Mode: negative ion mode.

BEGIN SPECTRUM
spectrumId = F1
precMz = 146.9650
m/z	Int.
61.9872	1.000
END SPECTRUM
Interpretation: Likely inorganic or metal-containing ion. tR 330 s. CE 30.

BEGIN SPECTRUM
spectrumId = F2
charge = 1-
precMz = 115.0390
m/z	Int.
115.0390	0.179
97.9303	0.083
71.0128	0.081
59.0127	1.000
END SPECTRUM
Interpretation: C5H7O3-; most likely C5H8O3 as [M-H]-. No structure assigned. tR 621 s. CE 30.
Assigned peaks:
  115.0390: C5H7O3- (precursor)
  71.0128: C3H3O2- loss of C2H4O
  59.0127: C2H3O2- loss of C3H4O
Ranked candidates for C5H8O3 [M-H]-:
  5-oxopentanoate, O=CCCCC(=O)O: 0.25
  something else: 0.75

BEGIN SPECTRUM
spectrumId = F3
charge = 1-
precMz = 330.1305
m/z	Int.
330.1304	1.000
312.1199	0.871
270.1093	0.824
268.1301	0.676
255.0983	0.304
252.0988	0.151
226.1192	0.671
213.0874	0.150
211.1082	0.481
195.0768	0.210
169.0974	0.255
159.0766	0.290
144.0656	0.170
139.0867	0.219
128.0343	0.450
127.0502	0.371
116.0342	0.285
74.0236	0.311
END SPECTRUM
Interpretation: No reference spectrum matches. No formula scored well. Losses from the precursor: C8H13NO5 to 127.0502. tR 606 s. CE 30.

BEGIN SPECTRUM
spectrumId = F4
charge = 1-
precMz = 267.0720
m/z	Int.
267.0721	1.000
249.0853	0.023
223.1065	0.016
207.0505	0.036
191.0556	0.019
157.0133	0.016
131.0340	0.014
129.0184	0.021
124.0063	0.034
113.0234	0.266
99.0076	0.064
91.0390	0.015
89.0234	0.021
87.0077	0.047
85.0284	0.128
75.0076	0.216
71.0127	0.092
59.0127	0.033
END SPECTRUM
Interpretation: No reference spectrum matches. Formula candidates: C9H15O9- (score 0.90, explains 86%). Under C9H15O9-: fragment formulas: 207.0505 C7H11O7-, 191.0556 C7H11O6-, 157.0133 C6H5O5-, 131.0340 C5H7O4-, 129.0184 C5H5O4-, 113.0234 C5H5O3-, 99.0076 C4H3O3-, 91.0390 C3H7O3-, 89.0234 C3H5O3-, 87.0077 C3H3O3-, 85.0284 C4H5O2-, 75.0076 C2H3O3-, 71.0127 C3H3O2-, 59.0127 C2H3O2-. Losses from the precursor: C2H4O2 to 207.0505, C6H12O6 to 87.0077. tR 617 s. CE 30.

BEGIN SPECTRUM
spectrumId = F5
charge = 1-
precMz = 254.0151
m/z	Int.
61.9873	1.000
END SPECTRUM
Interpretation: Best ion formula, uncertain: C6H8NO10-. tR 410 s. CE 30.

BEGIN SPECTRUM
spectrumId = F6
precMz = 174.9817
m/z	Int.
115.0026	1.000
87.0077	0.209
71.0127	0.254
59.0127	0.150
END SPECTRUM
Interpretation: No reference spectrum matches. No formula scored well. The spectrum may be mixed. tR 590 s. CE 30.

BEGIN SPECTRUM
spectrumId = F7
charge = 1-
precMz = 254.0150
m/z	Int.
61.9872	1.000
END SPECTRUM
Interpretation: Best ion formula, uncertain: C6H8NO10-. tR 544 s. CE 30.

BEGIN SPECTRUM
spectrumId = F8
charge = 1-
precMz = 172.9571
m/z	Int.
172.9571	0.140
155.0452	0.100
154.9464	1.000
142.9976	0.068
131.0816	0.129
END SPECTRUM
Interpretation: Likely inorganic or metal-containing ion. tR 577 s. CE 30.

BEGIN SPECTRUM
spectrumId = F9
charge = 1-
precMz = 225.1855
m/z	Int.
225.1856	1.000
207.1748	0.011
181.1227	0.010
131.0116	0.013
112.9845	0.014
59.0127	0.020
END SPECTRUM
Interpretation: C14H25O2-; most likely C14H26O2 as [M-H]-. No structure assigned. tR 469 s. CE 30.
Assigned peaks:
  225.1856: C14H25O2- (precursor)
  207.1748: C14H23O- loss of H2O
  181.1227: C11H17O2- loss of C3H8
  59.0127: C2H3O2-

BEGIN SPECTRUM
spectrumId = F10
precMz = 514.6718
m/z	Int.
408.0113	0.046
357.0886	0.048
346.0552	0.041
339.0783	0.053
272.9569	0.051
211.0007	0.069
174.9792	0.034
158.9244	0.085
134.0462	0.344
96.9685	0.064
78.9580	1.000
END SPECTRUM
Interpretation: Likely multiply charged ion. Another ion of the same compound would help confirm this. tR 590 s. CE 30.

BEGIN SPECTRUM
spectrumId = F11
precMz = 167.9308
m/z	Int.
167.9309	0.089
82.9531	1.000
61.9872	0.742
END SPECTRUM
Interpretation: Likely inorganic or metal-containing ion. tR 493 s. CE 30.

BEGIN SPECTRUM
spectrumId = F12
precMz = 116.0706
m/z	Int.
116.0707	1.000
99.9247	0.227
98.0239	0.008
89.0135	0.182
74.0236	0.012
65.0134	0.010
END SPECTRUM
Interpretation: Best ion formula, uncertain: C5H10NO2-. tR 613 s. CE 30.

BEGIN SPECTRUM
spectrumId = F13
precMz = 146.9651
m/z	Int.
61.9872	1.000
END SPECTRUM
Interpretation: Likely inorganic or metal-containing ion. tR 369 s. CE 30.

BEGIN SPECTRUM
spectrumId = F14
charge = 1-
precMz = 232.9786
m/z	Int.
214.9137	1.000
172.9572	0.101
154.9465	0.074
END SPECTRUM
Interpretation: Likely inorganic or metal-containing ion. The spectrum may be mixed. tR 314 s. CE 30.

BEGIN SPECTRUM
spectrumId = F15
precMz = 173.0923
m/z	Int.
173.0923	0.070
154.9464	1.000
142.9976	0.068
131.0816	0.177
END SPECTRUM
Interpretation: C7H13N2O3-; most likely C7H14N2O3 as [M-H]-. No structure assigned. Much of the strong signal is not assigned to this ion. The spectrum may be mixed. tR 575 s. CE 30.

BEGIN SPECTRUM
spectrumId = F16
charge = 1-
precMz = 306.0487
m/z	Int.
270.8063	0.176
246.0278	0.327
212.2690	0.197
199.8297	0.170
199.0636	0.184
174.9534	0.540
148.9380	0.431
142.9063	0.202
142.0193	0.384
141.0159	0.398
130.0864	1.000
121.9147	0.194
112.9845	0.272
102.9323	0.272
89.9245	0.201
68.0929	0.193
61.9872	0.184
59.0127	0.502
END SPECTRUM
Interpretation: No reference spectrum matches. No formula scored well. tR 502 s. CE 30.

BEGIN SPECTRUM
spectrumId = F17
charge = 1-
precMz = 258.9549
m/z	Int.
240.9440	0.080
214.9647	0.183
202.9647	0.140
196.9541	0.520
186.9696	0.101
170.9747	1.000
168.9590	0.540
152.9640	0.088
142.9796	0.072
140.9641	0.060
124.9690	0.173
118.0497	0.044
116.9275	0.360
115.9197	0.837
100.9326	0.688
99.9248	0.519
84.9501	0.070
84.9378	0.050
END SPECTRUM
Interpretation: Likely inorganic or metal-containing ion. tR 619 s. CE 30.

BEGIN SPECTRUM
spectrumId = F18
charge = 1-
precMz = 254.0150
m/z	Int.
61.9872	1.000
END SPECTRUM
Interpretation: Best ion formula, uncertain: C6H8NO10-. tR 512 s. CE 30.

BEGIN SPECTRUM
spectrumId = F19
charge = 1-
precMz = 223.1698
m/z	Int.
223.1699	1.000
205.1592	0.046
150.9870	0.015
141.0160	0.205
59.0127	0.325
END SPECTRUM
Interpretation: Tentatively the lipid FA 14:2 (C14H24O2, [M-H]-). tR 471 s. CE 30.
Assigned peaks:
  223.1699: C14H23O2- (precursor)
  205.1592: C14H21O- loss of H2O
  59.0127: C2H3O2-

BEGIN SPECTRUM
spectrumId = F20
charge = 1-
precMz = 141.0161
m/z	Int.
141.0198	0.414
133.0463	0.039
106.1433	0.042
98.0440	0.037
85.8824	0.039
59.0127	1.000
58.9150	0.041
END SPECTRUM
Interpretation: Best ion formula, uncertain: C4H6NaO4-. Another ion of the same compound would help confirm this. tR 319 s. CE 30.
Assigned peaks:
  59.0127: C2H3O2- loss of C2H3NaO2

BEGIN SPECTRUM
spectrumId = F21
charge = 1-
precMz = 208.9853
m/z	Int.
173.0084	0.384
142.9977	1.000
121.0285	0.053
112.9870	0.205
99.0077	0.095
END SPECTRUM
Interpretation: [M+Cl]- of C6H6O6, probably Dehydroascorbic acid, O=C1OC(C(O)CO)C(=O)C1=O. tR 569 s. CE 30.
Assigned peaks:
  173.0084: C6H5O6- loss of HCl
  142.9977: C5H3O5- (piece *C(O)C1OC(=O)C(=O)C1=O)
  112.9870: C4HO4- (piece *C1OC(=O)C(=O)C1=O)
  99.0077: C4H3O3-
Ranked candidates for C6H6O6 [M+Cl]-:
  Dehydroascorbic acid, O=C1OC(C(O)CO)C(=O)C1=O: 0.80
  something else: 0.20

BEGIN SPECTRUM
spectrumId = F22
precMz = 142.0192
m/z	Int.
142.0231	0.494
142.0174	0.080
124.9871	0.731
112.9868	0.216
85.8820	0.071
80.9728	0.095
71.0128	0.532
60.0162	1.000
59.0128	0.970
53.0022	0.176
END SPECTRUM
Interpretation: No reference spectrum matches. No formula scored well. tR 446 s. CE 30.

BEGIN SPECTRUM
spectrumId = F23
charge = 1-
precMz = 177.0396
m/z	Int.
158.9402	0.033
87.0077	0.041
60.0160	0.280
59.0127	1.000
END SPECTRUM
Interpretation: Best ion formula, uncertain: C6H9O6-. The spectrum may be mixed. tR 555 s. CE 30.
Assigned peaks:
  87.0077: C3H3O3- loss of C3H6O3
  59.0127: C2H3O2-

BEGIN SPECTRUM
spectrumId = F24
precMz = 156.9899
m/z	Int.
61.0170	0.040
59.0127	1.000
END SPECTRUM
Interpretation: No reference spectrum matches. No formula scored well. Losses from the precursor: H3PO4 to 59.0127. The spectrum may be mixed. tR 395 s. CE 30.

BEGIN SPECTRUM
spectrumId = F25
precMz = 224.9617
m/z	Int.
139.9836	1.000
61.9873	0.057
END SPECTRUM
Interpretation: Likely inorganic or metal-containing ion. tR 539 s. CE 30.

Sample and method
Source: Mus musculus
Instrument: Thermo Q Exactive HF-X Orbitrap
Study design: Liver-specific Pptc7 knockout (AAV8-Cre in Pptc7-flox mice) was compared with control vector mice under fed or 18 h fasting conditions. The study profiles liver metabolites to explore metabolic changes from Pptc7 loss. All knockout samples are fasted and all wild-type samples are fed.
Extract: acetonitrile/methanol/water 4/4/2
Genotype: hepatic Pptc7 knockout
Material: Liver
Method: HILIC negative mode
Treatment: fasting 18 h
Project: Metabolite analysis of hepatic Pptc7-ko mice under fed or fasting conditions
